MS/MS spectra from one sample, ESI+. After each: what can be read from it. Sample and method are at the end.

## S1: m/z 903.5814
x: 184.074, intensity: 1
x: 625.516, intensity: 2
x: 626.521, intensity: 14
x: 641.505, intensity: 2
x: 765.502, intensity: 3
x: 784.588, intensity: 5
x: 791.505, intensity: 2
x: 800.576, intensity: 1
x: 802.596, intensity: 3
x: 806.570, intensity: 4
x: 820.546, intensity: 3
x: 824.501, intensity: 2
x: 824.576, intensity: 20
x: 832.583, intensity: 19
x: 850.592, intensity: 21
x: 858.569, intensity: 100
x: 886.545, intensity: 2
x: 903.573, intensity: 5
Best ion formula, uncertain: C47H85NO13P+. The selected precursor is its M+1 isotope peak. Retention time: 5.3 min.

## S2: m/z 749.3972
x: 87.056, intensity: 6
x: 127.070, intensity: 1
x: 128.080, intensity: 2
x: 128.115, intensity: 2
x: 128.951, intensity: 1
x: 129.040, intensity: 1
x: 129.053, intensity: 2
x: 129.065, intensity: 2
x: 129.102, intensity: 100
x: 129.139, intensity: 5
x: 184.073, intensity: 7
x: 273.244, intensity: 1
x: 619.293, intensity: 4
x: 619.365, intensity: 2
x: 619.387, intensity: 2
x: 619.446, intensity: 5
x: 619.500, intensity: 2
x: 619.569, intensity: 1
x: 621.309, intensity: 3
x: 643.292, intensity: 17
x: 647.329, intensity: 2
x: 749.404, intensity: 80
Low-mass fragments fit 129.139 C7H17N2+, 87.056 C3H7N2O+. Retention time: 4.8 min.

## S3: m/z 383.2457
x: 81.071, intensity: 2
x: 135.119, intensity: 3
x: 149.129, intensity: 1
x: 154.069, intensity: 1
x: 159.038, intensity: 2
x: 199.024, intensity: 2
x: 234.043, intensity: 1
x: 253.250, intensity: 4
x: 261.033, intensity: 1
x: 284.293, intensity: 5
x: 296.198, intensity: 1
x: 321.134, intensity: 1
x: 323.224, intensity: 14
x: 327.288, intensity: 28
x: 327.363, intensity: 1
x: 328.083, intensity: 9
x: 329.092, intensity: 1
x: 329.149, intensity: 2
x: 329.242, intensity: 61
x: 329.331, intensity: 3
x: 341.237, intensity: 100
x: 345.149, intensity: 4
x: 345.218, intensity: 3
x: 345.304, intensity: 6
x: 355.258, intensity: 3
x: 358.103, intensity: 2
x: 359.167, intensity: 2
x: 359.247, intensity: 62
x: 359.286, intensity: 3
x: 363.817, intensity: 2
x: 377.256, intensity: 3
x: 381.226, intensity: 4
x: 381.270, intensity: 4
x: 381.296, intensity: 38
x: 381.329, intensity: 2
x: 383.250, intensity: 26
Precursor loses C2H2O to 341.237, C2H4O2 to 323.224. Retention time: 3.1 min.

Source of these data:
Sample origin: Homo sapiens
Material: plasma
Dataset: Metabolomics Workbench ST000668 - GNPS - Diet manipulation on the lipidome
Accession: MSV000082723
